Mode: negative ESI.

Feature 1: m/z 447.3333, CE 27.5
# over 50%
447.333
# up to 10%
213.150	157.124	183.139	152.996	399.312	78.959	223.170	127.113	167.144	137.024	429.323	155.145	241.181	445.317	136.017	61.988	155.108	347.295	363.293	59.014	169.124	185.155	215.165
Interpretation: Best ion formula, uncertain: C24H47O7-.
Peak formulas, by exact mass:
  447.333: C24H47O7- precursor
  429.323: C24H45O6-
  399.312: C23H43O5-
  347.295: C23H39O2-
  241.181: C14H25O3-
  223.170: C14H23O2-
  215.165: C12H23O3-
  213.150: C12H21O3-
  185.155: C11H21O2-
  183.139: C11H19O2-
  169.124: C10H17O2-
  167.144: C11H19O-
  157.124: C9H17O2-
  155.145: C10H19O-
  155.108: C9H15O2-
  137.024: C7H5O3-
  127.113: C8H15O-
  59.014: C2H3O2-

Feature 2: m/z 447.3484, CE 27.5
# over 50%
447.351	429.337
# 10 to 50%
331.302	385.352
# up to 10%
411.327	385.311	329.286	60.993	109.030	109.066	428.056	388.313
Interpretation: Tentatively CC(C)C(C)CCC(C)C1CCC2C3C(CCC12C)C1(C)CCC(O)CC1(O)C3C(=O)O (C28H48O4, [M-H]-).
Chance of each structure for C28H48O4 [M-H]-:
  0.63 CC(C)C(C)CCC(C)C1CCC2C3C(CCC12C)C1(C)CCC(O)CC1(O)C3C(=O)O
  0.04 CC(C)C(C)CCC(C)C1CCC2C(CC(=O)O)C(C3(C)CCC(O)CC3=O)CCC12C
  0.03 ergost-7-ene-3beta, 5alpha, 6beta, 9alpha-tetrol, CC(C)C(C)CCC(C)C1CCC2C3=CC(O)C4(O)CC(O)CCC4(C)C3(O)CCC21C
  0.30 other
Peak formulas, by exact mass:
  447.351: C28H47O4- precursor
  429.337: C28H45O3-
  411.327: C28H43O2-
  385.311: C26H41O2-
  331.302: C23H39O-
  329.286: C23H37O-
  109.030: C6H5O2-
  60.993: CHO3-

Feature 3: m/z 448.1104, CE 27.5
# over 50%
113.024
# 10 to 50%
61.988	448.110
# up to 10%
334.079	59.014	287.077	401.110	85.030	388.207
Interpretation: Tentative formulas, best first: C17H22NO13- (95% of fragment height). If C17H22NO13-: peaks explained: 334.079 C12H16NO10-, 113.024 C5H5O3-. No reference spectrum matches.

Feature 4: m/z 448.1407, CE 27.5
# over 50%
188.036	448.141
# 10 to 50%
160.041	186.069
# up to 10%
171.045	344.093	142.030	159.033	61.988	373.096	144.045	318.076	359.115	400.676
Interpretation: Tentative formulas, best first: C25H22NO7- (97% of fragment height); C22H23FNO8- (97% of fragment height). If right, neutral C25H23NO7, [M-H]-. If C25H22NO7-: assigned ions: 344.093 C21H14NO4-, 188.036 C10H6NO3-, 171.045 C11H7O2-, 160.041 C9H6NO2-. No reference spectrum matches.

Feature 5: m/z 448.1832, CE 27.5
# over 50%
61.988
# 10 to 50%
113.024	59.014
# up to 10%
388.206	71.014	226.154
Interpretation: Low-mass fragments fit 113.024 C5H5O3-, 59.014 C2H3O2-. No formula scored well. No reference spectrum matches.

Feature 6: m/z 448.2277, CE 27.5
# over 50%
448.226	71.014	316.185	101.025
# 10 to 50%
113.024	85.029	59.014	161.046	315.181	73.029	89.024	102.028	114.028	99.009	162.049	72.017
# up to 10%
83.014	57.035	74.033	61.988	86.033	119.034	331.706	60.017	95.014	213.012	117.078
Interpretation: Neutral losses: C5H8O4 to 316.185. Low-mass fragments fit 161.046 C6H9O5-, 113.024 C5H5O3-, 101.025 C4H5O3-, 99.009 C4H3O3-, 89.024 C3H5O3-, 85.029 C4H5O2-, 83.014 C4H3O2-, 73.029 C3H5O2-, 71.014 C3H3O2-, 59.014 C2H3O2-. No formula scored well. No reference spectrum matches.

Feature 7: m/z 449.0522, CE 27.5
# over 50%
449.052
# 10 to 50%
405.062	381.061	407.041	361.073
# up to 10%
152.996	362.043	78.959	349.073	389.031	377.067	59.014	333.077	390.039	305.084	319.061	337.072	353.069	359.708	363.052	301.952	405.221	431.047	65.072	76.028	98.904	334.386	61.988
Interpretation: Likely formula C23H14O10 ([M-H]-, ion C23H13O10-).
Chance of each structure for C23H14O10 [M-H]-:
  0.29 Inonoblin B, CC(=O)C1(O)C(c2cc3oc(=O)c4cc(O)c(O)cc4c3c(=O)o2)=Cc2cc(O)c(O)cc21
  0.71 other
Peak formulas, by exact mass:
  449.052: C23H13O10- precursor
  407.041: C21H11O9-
  405.062: C22H13O8-
  361.073: C21H13O6-
  349.073: C20H13O6-

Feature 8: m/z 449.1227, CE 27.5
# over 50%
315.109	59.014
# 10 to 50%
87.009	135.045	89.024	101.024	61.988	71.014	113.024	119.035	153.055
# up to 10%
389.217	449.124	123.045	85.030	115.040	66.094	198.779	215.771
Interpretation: Low-mass fragments fit 113.024 C5H5O3-, 101.024 C4H5O3-, 89.024 C3H5O3-, 87.009 C3H3O3-, 71.014 C3H3O2-, 59.014 C2H3O2-. Tentative formulas, best first: C25H21O8- (86% of fragment height); C19H22N4O7P- (92% of fragment height); C17H25N2O10S- (92% of fragment height). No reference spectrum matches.

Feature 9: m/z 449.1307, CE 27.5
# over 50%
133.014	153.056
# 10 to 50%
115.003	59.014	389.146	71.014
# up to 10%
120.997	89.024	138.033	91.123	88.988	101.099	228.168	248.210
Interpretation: Best ion formula, uncertain: C18H25O13-.
Peak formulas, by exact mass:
  153.056: C8H9O3-
  133.014: C4H5O5-
  115.003: C4H3O4-
  89.024: C3H5O3-
  71.014: C3H3O2-
  59.014: C2H3O2-

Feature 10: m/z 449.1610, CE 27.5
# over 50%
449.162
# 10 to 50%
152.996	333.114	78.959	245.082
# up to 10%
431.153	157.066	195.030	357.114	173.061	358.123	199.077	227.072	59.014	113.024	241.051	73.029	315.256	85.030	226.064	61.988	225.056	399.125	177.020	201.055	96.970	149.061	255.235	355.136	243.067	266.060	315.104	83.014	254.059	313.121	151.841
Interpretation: Low-mass fragments fit 113.024 C5H5O3-, 85.030 C4H5O2-, 73.029 C3H5O2-, 59.014 C2H3O2-. No formula scored well. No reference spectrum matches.

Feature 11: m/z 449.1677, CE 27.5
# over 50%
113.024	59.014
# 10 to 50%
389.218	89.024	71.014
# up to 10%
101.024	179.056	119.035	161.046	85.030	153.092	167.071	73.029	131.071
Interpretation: Best ion formula, uncertain: C19H29O12-.
Peak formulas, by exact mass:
  179.056: C6H11O6-
  113.024: C5H5O3-
  101.024: C4H5O3-
  89.024: C3H5O3-
  71.014: C3H3O2-
  59.014: C2H3O2-

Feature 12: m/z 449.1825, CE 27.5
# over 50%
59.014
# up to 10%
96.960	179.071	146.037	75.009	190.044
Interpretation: Low-mass fragments fit 59.014 C2H3O2-. Tentative formulas, best first: C24H33O4S2- (95% of fragment height). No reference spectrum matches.

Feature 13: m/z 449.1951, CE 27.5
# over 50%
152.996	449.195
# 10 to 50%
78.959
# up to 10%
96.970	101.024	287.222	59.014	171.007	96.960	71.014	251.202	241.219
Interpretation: Tentative formulas, best first: C20H34O9P- (93% of fragment height). If right, neutral C20H35O9P, [M-H]-. If C20H34O9P-: assigned ions: 287.222 C16H31O4-, 152.996 C3H6O5P-, 101.024 C4H5O3-, 96.970 H2O4P-, 78.959 O3P-, 59.014 C2H3O2-. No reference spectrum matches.

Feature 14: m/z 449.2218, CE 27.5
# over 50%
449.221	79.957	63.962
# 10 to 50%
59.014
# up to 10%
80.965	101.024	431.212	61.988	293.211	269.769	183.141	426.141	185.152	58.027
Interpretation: Low-mass fragments fit 59.014 C2H3O2-. Tentative formulas, best first: C21H37O8S- (73% of fragment height). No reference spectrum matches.

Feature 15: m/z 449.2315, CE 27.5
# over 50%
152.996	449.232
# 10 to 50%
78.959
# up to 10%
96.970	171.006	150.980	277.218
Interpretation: Tentatively the lipid LPA 18:2;O (C21H39O8P, [M-H]-).
Peak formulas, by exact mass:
  449.232: C21H38O8P- precursor
  152.996: C3H6O5P-
  96.970: H2O4P-
  78.959: O3P-

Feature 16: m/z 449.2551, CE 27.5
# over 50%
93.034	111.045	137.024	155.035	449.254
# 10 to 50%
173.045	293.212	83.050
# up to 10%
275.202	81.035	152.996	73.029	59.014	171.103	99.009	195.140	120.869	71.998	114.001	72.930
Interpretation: Best ion formula, uncertain: C25H37O7-.
Peak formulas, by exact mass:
  449.254: C25H37O7- precursor
  293.212: C18H29O3-
  275.202: C18H27O2-
  173.045: C7H9O5-
  155.035: C7H7O4-
  137.024: C7H5O3-
  111.045: C6H7O2-
  93.034: C6H5O-
  83.050: C5H7O-
  81.035: C5H5O-

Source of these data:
Study organism: Coptis chinensis
Instrument: Q Exactive
Dataset: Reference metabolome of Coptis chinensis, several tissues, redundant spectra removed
